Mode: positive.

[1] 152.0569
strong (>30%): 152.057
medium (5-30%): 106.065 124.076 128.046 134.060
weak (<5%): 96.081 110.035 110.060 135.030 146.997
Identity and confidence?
Ion formula C5H6N5O+; adduct and structure open. Eluted at 439 s.

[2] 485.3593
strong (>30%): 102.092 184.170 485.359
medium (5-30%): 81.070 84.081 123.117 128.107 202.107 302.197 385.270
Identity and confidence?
Tentatively CC1(C)CC(OC(=O)CCC(=O)OC2CC(C)(C)N(CCO)C(C)(C)C2)CC(C)(C)N1CCO or a related isomer (C26H48N2O6, [M+H]+). (p = 0.52). Eluted at 442 s.
Ranked candidates for C26H48N2O6 [M+H]+: CC1(C)CC(OC(=O)CCC(=O)OC2CC(C)(C)N(CCO)C(C)(C)C2)CC(C)(C)N1CCO (40%); CCON1C(C)(C)CC(OC(=O)CCC(=O)OC2CC(C)(C)N(OCC)C(C)(C)C2)CC1(C)C (3%); CC1(C)CC(O)CC(C)(C)N1CCOC(=O)CCC(=O)OC1CC(C)(C)N(CCO)C(C)(C)C1 (in silico) (3%); CC(O)N1C(C)(C)CC(OC(=O)CCC(=O)OC2CC(C)(C)N(C(C)O)C(C)(C)C2)CC1(C)C (3%); something else (51%)
Fragment ions: 81.070 C6H9+; 84.081 C5H10N+; 102.092 C5H12NO+; 123.117 C9H15+; 128.107 C7H14NO+; 184.170 C11H22NO+; 202.107 C9H16NO4+; 302.197 C15H28NO5+ loss of C11H21NO; 385.270 C20H37N2O5+ loss of C6H12O; 485.359 C26H49N2O6+ (precursor)

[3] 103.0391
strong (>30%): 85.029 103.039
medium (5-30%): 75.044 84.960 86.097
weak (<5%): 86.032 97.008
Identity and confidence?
Precursor loses H2O to 85.029, CO to 75.044. By mass alone: 85.029 C4H5O2+, 75.044 C3H7O2+. No confident formula. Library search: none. Eluted at 447 s.

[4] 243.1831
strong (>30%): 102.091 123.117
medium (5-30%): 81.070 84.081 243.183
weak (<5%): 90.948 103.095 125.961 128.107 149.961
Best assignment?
By mass alone: 123.117 C9H15+, 102.091 C5H12NO+, 84.081 C5H10N+, 81.070 C6H9+. No confident formula. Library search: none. Eluted at 448 s.

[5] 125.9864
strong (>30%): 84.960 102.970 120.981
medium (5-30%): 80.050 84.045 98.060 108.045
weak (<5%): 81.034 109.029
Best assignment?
Likely calcium adduct ion: CaC3H4NO2+. (p = 0.65). Eluted at 449 s.

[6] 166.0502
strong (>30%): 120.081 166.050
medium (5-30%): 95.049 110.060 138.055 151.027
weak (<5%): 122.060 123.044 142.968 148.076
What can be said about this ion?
Ion C8H8NO3+, likely [M+H]+ of C8H7NO3; structure open. (p = 0.86). Eluted at 449 s.
Ranked candidates for C8H7NO3 [M+H]+: Coixol, COc1ccc2nc(O)oc2c1 (45%); 5-methoxy-3H-1,3-benzoxazol-2-one, COc1ccc2oc(=O)[nH]c2c1 (11%); something else (44%)
Fragment ions: 95.049 C6H7O+ loss of C2HNO2; 110.060 C6H8NO+ loss of C2O2; 122.060 C7H8NO+ loss of CO2; 123.044 C7H7O2+ loss of HNCO; 138.055 C7H8NO2+ loss of CO; 151.027 C7H5NO3+•; 166.050 C8H8NO3+ (precursor)

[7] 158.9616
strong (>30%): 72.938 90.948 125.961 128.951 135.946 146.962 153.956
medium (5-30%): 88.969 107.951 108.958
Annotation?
Likely inorganic or metal-containing ion. (p = 0.80). Eluted at 450 s.

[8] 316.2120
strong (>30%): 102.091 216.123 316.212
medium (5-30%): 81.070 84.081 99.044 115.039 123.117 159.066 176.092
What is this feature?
[M+H]+ of C16H29NO5; best candidate, uncertain: COC(=O)CCC(=O)OCCN1C(C)(C)CC(O)CC1(C)C. (p = 0.61). Eluted at 451 s.
Ranked candidates for C16H29NO5 [M+H]+: COC(=O)CCC(=O)OCCN1C(C)(C)CC(O)CC1(C)C (61%); C=C(CC(=O)OC)OOCCN1C(C)(C)CC(O)CC1(C)C (7%); COC(=O)CCC(=O)OCCN1C(C)(C)CCC(O)C1(C)C (5%); something else (27%)
Fragment ions: 81.070 C6H9+; 84.081 C5H10N+; 99.044 C5H7O2+; 102.091 C5H12NO+; 115.039 C5H7O3+; 123.117 C9H15+ loss of C7H15NO5; 159.066 C7H11O4+ loss of C9H19NO; 176.092 C7H14NO4+ loss of C9H16O; 216.123 C10H18NO4+ loss of C6H12O; 316.212 C16H30NO5+ (precursor)

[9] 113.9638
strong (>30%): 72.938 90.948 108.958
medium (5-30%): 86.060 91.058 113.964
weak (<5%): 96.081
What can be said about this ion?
Likely iron adduct ion: FeC2H4NO+. (p = 0.97). Eluted at 451 s.

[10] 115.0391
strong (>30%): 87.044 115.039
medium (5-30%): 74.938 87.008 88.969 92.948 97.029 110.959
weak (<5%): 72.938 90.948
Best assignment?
Precursor loses H2O to 97.029, CO to 87.044, C2H4 to 87.008. By mass alone: 97.029 C5H5O2+, 87.044 C4H7O2+, 87.008 C3H3O3+. No confident formula. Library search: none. Eluted at 458 s.

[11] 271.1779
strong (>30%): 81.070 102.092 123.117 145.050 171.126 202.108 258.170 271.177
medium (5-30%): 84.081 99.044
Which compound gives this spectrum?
Tentative composition C12H23N4O3+. This scan alone may not settle the call. (p = 0.67). Eluted at 459 s.
Fragment ions: 81.070 C6H9+ loss of C6H14N4O3; 84.081 C5H10N+ loss of C7H13N3O3; 99.044 C5H7O2+ loss of C7H16N4O; 102.092 C5H12NO+ loss of C7H11N3O2; 123.117 C9H15+ loss of C3H8N4O3; 271.177 C12H23N4O3+ (precursor)

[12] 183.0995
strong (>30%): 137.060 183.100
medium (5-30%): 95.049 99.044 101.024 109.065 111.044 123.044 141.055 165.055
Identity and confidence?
Tentative composition C6H11N6O+. This scan alone may not settle the call. Eluted at 460 s.

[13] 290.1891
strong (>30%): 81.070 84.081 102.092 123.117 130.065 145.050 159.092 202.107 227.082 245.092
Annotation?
By mass alone: 130.065 C9H8N+, 123.117 C9H15+, 102.092 C5H12NO+, 84.081 C5H10N+, 81.070 C6H9+. No confident formula. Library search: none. Eluted at 461 s.

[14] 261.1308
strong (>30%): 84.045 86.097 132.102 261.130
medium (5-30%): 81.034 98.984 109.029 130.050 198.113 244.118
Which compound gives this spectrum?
By mass alone: 132.102 C6H14NO2+, 86.097 C5H12N+, 84.045 C4H6NO+, 81.034 C5H5O+. No confident formula. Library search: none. Eluted at 463 s.

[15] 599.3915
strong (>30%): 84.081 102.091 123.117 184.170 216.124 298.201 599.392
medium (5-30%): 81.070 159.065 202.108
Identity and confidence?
Tentative composition C31H55N2O9+. (p = 0.67). Eluted at 463 s.
Fragment ions: 81.070 C6H9+; 84.081 C5H10N+; 102.091 C5H12NO+; 123.117 C9H15+; 159.065 C7H11O4+; 184.170 C11H22NO+; 202.108 C9H16NO4+; 216.124 C10H18NO4+; 298.201 C16H28NO4+; 599.392 C31H55N2O9+ (precursor)

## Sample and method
Organism listed for the study: Solanum lycopersicum
Instrument: Q Exactive
Method: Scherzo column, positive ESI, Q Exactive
Material: soil
Extract: methanol-water (1:1)
Project: Tomato Endophyte Positive Mode
MassIVE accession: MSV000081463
